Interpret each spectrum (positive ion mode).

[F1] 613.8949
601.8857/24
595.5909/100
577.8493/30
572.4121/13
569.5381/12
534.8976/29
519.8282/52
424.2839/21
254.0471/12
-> Likely inorganic or metal-containing ion. (p = 0.65) The spectrum may be mixed. Eluted at 1587 s. Collision energy 35.

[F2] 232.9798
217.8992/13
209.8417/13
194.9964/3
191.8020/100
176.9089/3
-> Likely inorganic or metal-containing ion. A better scan would help confirm this. (p = 0.78). Eluted at 1600 s. Collision energy 35.

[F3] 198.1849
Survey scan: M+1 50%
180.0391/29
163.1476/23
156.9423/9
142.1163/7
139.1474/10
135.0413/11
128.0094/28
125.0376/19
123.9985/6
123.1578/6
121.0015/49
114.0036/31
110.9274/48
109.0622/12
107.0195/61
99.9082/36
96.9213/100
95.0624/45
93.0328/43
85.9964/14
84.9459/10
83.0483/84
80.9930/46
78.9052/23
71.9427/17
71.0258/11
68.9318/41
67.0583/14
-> Mass differences fit H2O + NH3 to 163.1476. Eluted at 1623 s. Collision energy 35.

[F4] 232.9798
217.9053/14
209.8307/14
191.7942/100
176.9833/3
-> Likely inorganic or metal-containing ion. (p = 0.80). Eluted at 1625 s. Collision energy 35.

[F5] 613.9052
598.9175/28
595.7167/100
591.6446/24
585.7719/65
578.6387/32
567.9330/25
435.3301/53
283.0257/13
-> Likely inorganic or metal-containing ion. (p = 0.65) The spectrum may be mixed. Eluted at 1625 s. Collision energy 35.

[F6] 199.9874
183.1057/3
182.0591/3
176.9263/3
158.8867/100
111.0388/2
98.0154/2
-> Likely inorganic or metal-containing ion. (p = 0.80). Eluted at 1632 s. Collision energy 35.

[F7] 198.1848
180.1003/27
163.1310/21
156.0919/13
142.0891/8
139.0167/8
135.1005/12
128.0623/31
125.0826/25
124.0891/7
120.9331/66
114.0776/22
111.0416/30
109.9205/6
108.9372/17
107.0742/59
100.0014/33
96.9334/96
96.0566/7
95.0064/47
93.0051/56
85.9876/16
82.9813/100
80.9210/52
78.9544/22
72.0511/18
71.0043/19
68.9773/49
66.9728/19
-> Best ion formula, uncertain: C12H24NO+. Some main peaks are unassigned, so the spectrum may be mixed. Eluted at 1647 s. Collision energy 35.

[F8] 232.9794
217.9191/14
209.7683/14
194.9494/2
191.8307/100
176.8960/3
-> Likely inorganic or metal-containing ion. A better scan would help confirm this. (p = 0.78). Eluted at 1652 s. Collision energy 35.

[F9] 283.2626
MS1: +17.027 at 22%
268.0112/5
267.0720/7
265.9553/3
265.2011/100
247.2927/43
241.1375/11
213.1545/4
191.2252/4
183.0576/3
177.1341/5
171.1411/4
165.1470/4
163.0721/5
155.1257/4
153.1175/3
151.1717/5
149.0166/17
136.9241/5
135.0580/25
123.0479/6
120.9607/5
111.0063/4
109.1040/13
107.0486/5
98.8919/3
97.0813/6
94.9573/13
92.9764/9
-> Best ion formula, uncertain: C18H35O2+. A better scan would help confirm this. Some main peaks are unassigned, so the spectrum may be mixed. Eluted at 1654 s. Collision energy 35.

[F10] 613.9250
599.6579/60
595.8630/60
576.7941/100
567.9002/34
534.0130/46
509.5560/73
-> Likely inorganic or metal-containing ion. (p = 0.65) The spectrum may be mixed. Eluted at 1661 s. Collision energy 35.

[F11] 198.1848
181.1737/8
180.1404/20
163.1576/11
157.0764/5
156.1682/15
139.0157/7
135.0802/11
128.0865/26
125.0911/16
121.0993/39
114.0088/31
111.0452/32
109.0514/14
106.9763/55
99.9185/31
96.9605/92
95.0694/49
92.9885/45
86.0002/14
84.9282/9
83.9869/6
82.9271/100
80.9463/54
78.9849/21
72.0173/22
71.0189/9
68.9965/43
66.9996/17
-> Best ion formula, uncertain: C12H24NO+. Some main peaks are unassigned, so the spectrum may be mixed. Eluted at 1672 s. Collision energy 35.

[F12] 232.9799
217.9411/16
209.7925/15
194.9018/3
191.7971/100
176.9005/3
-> Likely inorganic or metal-containing ion. A better scan would help confirm this. (p = 0.78). Eluted at 1677 s. Collision energy 35.

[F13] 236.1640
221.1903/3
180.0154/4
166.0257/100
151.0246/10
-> Best ion formula, uncertain: C14H22NO2+. Some main peaks are unassigned, so the spectrum may be mixed. Eluted at 1695 s. Collision energy 35.

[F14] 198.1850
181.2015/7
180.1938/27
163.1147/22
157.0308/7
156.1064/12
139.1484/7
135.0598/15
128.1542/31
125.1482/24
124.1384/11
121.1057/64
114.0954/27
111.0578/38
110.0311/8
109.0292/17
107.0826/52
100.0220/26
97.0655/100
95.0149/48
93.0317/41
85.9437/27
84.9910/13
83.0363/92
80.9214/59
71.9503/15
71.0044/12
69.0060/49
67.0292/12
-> Best ion formula, uncertain: C12H24NO+. Some main peaks are unassigned, so the spectrum may be mixed. Eluted at 1699 s. Collision energy 35.

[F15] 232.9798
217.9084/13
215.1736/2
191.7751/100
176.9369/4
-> Likely inorganic or metal-containing ion. (p = 0.65). Eluted at 1705 s. Collision energy 35.

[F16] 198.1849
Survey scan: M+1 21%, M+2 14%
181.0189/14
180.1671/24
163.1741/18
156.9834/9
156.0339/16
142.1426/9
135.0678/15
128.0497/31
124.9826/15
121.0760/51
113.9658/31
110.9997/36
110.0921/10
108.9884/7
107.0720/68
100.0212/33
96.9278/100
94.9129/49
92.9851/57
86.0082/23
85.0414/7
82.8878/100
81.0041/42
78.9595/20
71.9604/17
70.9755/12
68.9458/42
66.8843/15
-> Best ion formula, uncertain: C12H24NO+. Some main peaks are unassigned, so the spectrum may be mixed. Eluted at 1724 s. Collision energy 35.

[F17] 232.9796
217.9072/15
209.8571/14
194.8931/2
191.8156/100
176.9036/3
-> Likely inorganic or metal-containing ion. (p = 0.80). Eluted at 1729 s. Collision energy 35.

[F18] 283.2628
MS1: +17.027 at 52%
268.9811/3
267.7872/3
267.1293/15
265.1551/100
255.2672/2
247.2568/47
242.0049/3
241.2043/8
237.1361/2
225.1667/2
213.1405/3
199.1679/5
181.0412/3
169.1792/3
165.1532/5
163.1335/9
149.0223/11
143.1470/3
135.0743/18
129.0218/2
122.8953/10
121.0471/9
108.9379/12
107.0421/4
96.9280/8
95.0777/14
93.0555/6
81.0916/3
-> Best ion formula, uncertain: C18H35O2+. Some main peaks are unassigned, so the spectrum may be mixed. Eluted at 1731 s. Collision energy 35.

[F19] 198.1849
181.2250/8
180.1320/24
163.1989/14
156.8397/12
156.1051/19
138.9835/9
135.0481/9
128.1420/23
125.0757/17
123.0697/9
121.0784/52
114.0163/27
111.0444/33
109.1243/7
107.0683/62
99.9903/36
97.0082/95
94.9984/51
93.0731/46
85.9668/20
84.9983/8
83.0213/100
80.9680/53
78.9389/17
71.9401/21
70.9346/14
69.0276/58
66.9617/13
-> Best ion formula, uncertain: C12H24NO+. Some main peaks are unassigned, so the spectrum may be mixed. The spectrum may be mixed. Eluted at 1751 s. Collision energy 35.

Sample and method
Acquired on: LTQ-FT (Thermo Fisher Scientific)
Run details: a blank or control run
Study: LC-MS analysis of parsley
Repository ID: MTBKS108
